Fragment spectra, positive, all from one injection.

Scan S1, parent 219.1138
53.041[45], 67.055[51], 71.049[137] C4H7O+, 72.043[45] C3H6NO+, 77.038[61] C6H5+, 79.055[72], 81.033[999] C5H5O+, 81.072[46], 91.057[136], 97.063[46], 103.055[242] C8H7+, 105.042[61], 115.057[45], 117.070[55] C9H9+, 120.081[845] C8H10N+ (loss of C4H5NO2), 121.029[45] C7H5O2+ (loss of C5H10N2), 121.084[133], 128.059[207], 129.092[50], 141.055[47], 145.064[46] C10H9O+ (loss of C2H6N2O), 146.097[170] C10H12N+ (loss of C2H3NO2), 147.099[47], 167.123[47], 174.091[117] C11H12NO+ (loss of CH3NO), 180.068[59], 188.032[47], 219.115[47]
Identity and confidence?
C12H15N2O2+; most likely C12H14N2O2 as [M+H]+. No structure assigned. This scan alone may not settle the call. RT 108 s.

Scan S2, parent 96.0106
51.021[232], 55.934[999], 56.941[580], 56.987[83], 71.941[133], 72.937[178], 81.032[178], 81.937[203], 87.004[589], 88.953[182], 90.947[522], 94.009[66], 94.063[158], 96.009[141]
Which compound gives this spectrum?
Reads as inorganic or metal-containing ion. RT 13 s.

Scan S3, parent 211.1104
55.054[171] C4H7+, 56.050[60] C3H6N+, 68.049[400] C4H6N+, 70.064[235] C4H8N+, 72.081[364] C4H10N+, 79.021[113], 86.095[55] C5H12N+, 91.052[86], 93.069[56] C7H9+, 94.065[56] C6H8N+, 98.060[82] C5H8NO+, 110.096[87] C7H12N+, 113.106[201], 113.966[59], 114.054[266] C5H8NO2+ (loss of C5H7NO), 121.067[56], 136.074[94], 139.122[129] C8H15N2+ (loss of C2O3), 141.100[436], 154.074[94], 165.067[77], 165.101[125] C9H13N2O+ (loss of CH2O2), 167.118[999] C9H15N2O+ (loss of CO2), 169.096[163] C8H13N2O2+ (loss of C2H2O), 171.115[65], 178.096[68], 192.028[136], 194.042[65]
Identity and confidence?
C10H15N2O3+; most likely C10H14N2O3 as [M+H]+. No structure assigned. RT 74 s.

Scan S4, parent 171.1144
55.054[241] C4H7+, 68.048[82] C4H6N+, 70.065[237] C4H8N+, 72.044[93] C3H6NO+ (loss of C5H9NO), 72.081[805] C4H10N+ (loss of C4H5NO2), 75.055[105] C2H7N2O+ (loss of C6H8O), 78.997[90], 81.071[142] C6H9+ (loss of C2H6N2O2), 85.031[86], 86.096[183] C5H12N+ (loss of C3H3NO2), 97.008[123], 97.063[80], 98.062[88], 98.097[999] C6H12N+ (loss of C2H3NO2), 100.074[413] C5H10NO+ (loss of C3H5NO), 105.046[105], 113.036[97], 114.090[192] C6H12NO+ (loss of C2H3NO), 125.001[99], 125.964[110], 126.091[353] C7H12NO+ (loss of CH3NO), 127.094[93], 128.060[101], 131.972[90], 141.102[86] C7H13N2O+ (loss of CH2O), 143.119[204], 169.100[112], 171.111[211] C8H15N2O2+ (precursor)
Annotation?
Tentatively 2-methyl-5-propan-2-yl-2,5-dihydropyrazine-3,6-diol, CC1N=C(O)C(C(C)C)N=C1O (C8H14N2O2, [M+H]+). RT 76 s.
Possible structures (probability): 2-methyl-5-propan-2-yl-2,5-dihydropyrazine-3,6-diol, CC1N=C(O)C(C(C)C)N=C1O as [M+H]+ 68% | Val-L-Ala, CC(NC(=O)C(N)C(C)C)C(=O)O as [M+H-H2O]+ 4% | not listed 28%

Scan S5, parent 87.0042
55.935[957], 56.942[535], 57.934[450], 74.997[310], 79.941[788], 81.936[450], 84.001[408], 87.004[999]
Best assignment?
Reads as inorganic or metal-containing ion. This scan alone may not settle the call. RT 20 s.

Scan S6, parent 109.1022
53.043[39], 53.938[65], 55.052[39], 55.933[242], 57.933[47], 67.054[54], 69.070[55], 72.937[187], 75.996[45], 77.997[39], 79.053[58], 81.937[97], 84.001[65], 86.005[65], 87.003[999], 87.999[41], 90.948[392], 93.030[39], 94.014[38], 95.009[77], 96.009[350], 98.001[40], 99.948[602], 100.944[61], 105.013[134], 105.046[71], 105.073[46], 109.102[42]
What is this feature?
Best ion formula, uncertain: C8H13+. The call may need more than this one scan. Some main peaks are unassigned, so the spectrum may be mixed. RT 122 s.

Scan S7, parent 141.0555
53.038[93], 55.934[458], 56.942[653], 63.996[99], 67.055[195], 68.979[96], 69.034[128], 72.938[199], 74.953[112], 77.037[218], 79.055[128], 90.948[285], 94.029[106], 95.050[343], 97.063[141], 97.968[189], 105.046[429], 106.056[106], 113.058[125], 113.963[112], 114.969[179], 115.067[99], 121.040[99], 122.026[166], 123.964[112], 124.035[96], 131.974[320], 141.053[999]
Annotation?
Best ion formula, uncertain: C7H9O3+. Some main peaks are unassigned, so the spectrum may be mixed. RT 97 s.

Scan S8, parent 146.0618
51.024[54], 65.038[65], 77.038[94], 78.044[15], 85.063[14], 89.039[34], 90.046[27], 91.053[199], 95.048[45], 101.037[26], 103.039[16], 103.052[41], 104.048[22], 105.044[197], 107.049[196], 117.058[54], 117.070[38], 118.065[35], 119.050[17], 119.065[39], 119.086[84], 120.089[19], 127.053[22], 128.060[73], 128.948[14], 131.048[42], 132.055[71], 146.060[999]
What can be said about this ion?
Composition C9H8NO+; not identified further. RT 101 s.

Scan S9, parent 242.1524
67.019[47] C4H3O+, 69.070[61] C5H9+, 79.020[58], 84.044[321] C4H6NO+, 86.096[596] C5H12N+, 94.029[152] C5H4NO+, 95.012[204] C5H3O2+, 95.031[49], 113.060[46] C6H9O2+, 123.010[53], 129.065[232] C5H9N2O2+, 148.038[61], 150.019[148], 151.002[49], 169.135[44], 178.009[50], 181.096[98] C9H13N2O2+ (loss of C2H7NO), 197.128[679] C10H17N2O2+ (loss of CH3NO), 198.129[110], 201.130[64], 203.985[46], 206.008[404], 206.990[121], 224.019[999], 225.002[151], 225.021[145], 225.124[205] C11H17N2O3+ (loss of NH3), 226.127[49]
Annotation?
C11H20N3O3+; most likely C11H19N3O3 as [M+H]+. No structure assigned. This scan alone may not settle the call. RT 73 s.
Possible structures for C11H19N3O3 [M+H]+ (probability): CC(C)CC1NC(=O)C(CCC(N)=O)NC1=O 46% | 3-(5-butan-2-yl-3,6-dioxopiperazin-2-yl)propanamide, CCC(C)C1NC(=O)C(CCC(N)=O)NC1=O (in silico) 4% | not listed 50%

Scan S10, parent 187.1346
57.033[115] C3H5O+, 59.048[84] C3H7O+, 71.049[82] C4H7O+, 81.069[70] C6H9+, 83.049[303] C5H7O+, 90.948[33], 99.078[43], 101.059[999] C5H9O2+ (loss of C5H10O), 102.063[112], 106.962[32], 113.963[60], 116.971[46], 118.939[34], 118.966[52], 126.967[42], 128.950[64], 131.084[43], 143.060[30], 144.044[31]
Annotation?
C10H19O3+; most likely C10H18O3 as [M+H]+. No structure assigned. RT 134 s.

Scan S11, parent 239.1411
55.054[38] C4H7+, 68.049[54] C4H6N+, 70.065[257] C4H8N+, 71.049[90] C4H7O+, 82.064[135] C5H8N+, 86.097[28] C5H12N+, 93.057[33], 94.065[22] C6H8N+, 110.061[27], 110.098[17], 117.057[19], 124.075[25] C7H10NO+, 125.073[20], 142.086[203] C7H12NO2+ (loss of C5H7NO), 145.073[30], 161.106[105] C10H13N2+ (loss of C2H6O3), 179.117[541] C10H15N2O+ (loss of C2H4O2), 180.120[64], 181.137[20], 193.069[18], 195.148[152] C11H19N2O+ (loss of CO2), 207.077[19], 207.110[45], 209.124[39], 211.145[43] C11H19N2O2+ (loss of CO), 212.148[19], 239.138[999] C12H19N2O3+ (precursor)
What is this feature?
C12H19N2O3+; most likely C12H18N2O3 as [M+H]+. No structure assigned. RT 155 s.
Possible structures for C12H18N2O3 [M+H]+ (probability): COC(=O)C1CCCC2N3CCCC3C(=O)N12 13% | not listed 87%

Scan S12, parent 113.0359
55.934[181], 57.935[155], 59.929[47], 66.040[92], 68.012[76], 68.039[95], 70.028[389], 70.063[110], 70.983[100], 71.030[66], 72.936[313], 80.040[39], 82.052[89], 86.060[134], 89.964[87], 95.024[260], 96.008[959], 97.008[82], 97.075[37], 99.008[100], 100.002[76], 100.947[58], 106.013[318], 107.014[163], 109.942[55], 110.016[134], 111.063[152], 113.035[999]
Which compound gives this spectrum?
C4H5N2O2+; most likely C4H4N2O2 as [M+H]+. No structure assigned. RT 56 s.

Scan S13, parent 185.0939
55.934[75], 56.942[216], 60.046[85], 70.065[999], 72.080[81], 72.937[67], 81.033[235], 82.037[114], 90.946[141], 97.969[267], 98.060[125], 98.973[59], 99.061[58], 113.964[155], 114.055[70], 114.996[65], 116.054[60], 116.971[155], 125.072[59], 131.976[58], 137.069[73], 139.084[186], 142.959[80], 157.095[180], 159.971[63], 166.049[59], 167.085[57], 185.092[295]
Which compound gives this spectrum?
C8H13N2O3+; most likely C8H12N2O3 as [M+H]+. No structure assigned. RT 56 s.

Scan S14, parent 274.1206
72.937[92], 85.037[68], 86.059[68] C4H8NO+, 91.055[193] C7H7+, 103.055[129] C8H7+, 107.050[119] C7H7O+, 109.070[70], 120.082[178], 121.027[99], 129.055[72] C6H9O3+, 130.064[999] C9H8N+, 131.068[310], 143.103[72], 157.075[110] C10H9N2+, 165.979[73], 166.981[130], 174.057[75], 184.990[86], 186.086[73] C7H12N3O3+ (loss of C7H4), 189.993[88], 197.128[472], 198.070[90], 202.998[107], 208.007[83], 216.978[70], 240.103[75], 247.072[88], 251.998[226]
Identity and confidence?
Best ion formula, uncertain: C14H16N3O3+. RT 93 s.

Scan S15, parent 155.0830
52.948[27], 55.056[28], 63.997[55], 67.934[29], 70.065[533] C4H8N+ (loss of C3H3NO2), 71.063[32], 72.936[83], 79.022[358], 80.048[45] C5H6N+ (loss of C2H5NO2), 81.045[29] C4H5N2+ (loss of C3H6O2), 82.064[159] C5H8N+ (loss of C2H3NO2), 90.947[40], 94.071[27], 96.006[29], 99.092[102] C5H11N2+ (loss of C2O2), 107.068[28], 108.957[28], 110.060[120] C6H8NO+ (loss of CH3NO), 112.040[31] C5H6NO2+ (loss of C2H5N), 113.963[131], 127.085[197], 128.023[31], 130.996[29], 132.044[29], 136.073[63], 137.021[53], 140.978[27], 155.081[999] C7H11N2O2+ (precursor)
What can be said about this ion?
Tentatively Cyclo-prolylglycine, O=C1NCC(=O)N2CCCC12 or a related isomer (C7H10N2O2, [M+H]+). RT 61 s.
Possible structures for C7H10N2O2 [M+H]+ (probability): Cyclo-prolylglycine, O=C1NCC(=O)N2CCCC12 57% | 3-propan-2-ylidenepiperazine-2,5-dione, CC(C)=C1NC(=O)CNC1=O 4% | 6,7,8,8a-tetrahydro-4H-pyrrolo[1,2-a]pyrazine-1,3-dione, O=C1CN2CCCC2C(=O)N1 4% | not listed 35%

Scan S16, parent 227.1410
68.049[194] C4H6N+, 69.068[134], 72.044[70] C3H6NO+, 80.048[95], 86.061[164] C4H8NO+, 86.096[999] C5H12N+, 87.095[74], 96.043[116], 98.066[67], 105.069[74] C8H9+, 113.070[226] C5H9N2O+, 114.054[542] C5H8NO2+, 114.092[151], 117.979[115], 129.070[72] C10H9+ (loss of CH10N2O3), 136.113[91], 146.961[76], 153.137[219] C9H17N2+ (loss of C2H2O3), 159.967[80], 163.942[78], 181.076[74], 181.133[485] C10H17N2O+ (loss of CH2O2), 181.949[116], 182.138[161], 199.146[128], 215.084[112], 225.108[71], 227.137[253] C11H19N2O3+ (precursor)
Identity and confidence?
C11H19N2O3+; most likely C11H18N2O3 as [M+H]+. No structure assigned. Class: Carboxylic acids and derivatives. RT 97 s.
Possible structures for C11H18N2O3 [M+H]+ (probability): cyclo(2-Hydroxy-Pro-Leu), CC(C)CC1NC(=O)C2(O)CCCN2C1=O 19% | cyclo(L-Leu-L-4-Hyp), CC(C)CC1NC(=O)C2CC(O)CN2C1=O 8% | Staphyloamide A, CCC(C)C1NC(=O)C2(O)CCCN2C1=O 4% | not listed 69%

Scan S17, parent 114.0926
45.039[22], 54.036[37], 55.934[18], 57.071[22] C4H9+ (loss of C2H3NO), 63.927[26], 66.938[29], 67.054[35] C5H7+ (loss of CH5NO), 68.050[50] C4H6N+ (loss of C2H6O), 69.069[135] C5H9+ (loss of CH3NO), 70.063[18], 71.051[34], 71.928[26], 72.044[81] C3H6NO+ (loss of C3H6), 72.082[51], 72.937[36], 79.053[201] C6H7+ (loss of H2O + NH3), 80.057[20], 81.058[30], 83.060[27], 90.948[44], 96.081[151] C6H10N+ (loss of H2O), 97.063[83], 97.089[37], 97.962[21], 105.044[51], 107.015[18], 108.961[25], 114.091[999] C6H12NO+ (precursor)
Annotation?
C6H12NO+; most likely C6H11NO as [M+H]+. No structure assigned. RT 109 s.
Possible structures (probability): Caprolactam, OC1=NCCCCC1 as [M+H]+ 11% | Leucine, CC(C)CC(N)C(=O)O as [M+H-H2O]+ 6% | not listed 83%

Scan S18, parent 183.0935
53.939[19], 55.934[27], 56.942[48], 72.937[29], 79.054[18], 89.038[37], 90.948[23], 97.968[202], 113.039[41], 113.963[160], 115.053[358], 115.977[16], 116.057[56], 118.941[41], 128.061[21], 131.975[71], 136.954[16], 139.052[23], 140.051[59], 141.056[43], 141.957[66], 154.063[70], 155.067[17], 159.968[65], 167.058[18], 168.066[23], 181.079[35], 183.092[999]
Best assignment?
Composition C12H11N2+; not identified further. This scan alone may not settle the call. RT 141 s.

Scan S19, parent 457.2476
70.065[94] C4H8N+, 98.059[33], 107.050[61] C7H7O+, 113.070[46] C5H9N2O+, 136.075[226] C8H10NO+, 141.138[44] C8H17N2+, 155.081[49] C7H11N2O2+, 169.134[64] C9H17N2O+, 197.128[634] C10H17N2O2+, 198.129[64], 261.124[999] C14H17N2O3+, 262.126[105], 263.134[62] C9H19N4O5+
Best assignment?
Tentatively Mabetailiamide, CC(C)C1NC(=O)C2CCCN2C(=O)C(Cc2ccc(O)cc2)NC(=O)C2CCCN2C1=O or a related isomer (C24H32N4O5, [M+H]+). Class: Carboxylic acids and derivatives. RT 96 s.
Possible structures for C24H32N4O5 [M+H]+ (probability): Mabetailiamide, CC(C)C1NC(=O)C2CCCN2C(=O)C(Cc2ccc(O)cc2)NC(=O)C2CCCN2C1=O 58% | not listed 42%

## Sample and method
Source: Stachybotrys
Mass spectrometer: Xevo G2 Q-Tof
Sample metadata: treatment: alanine
Study: Stachybotrys at
Keywords: spirolactans
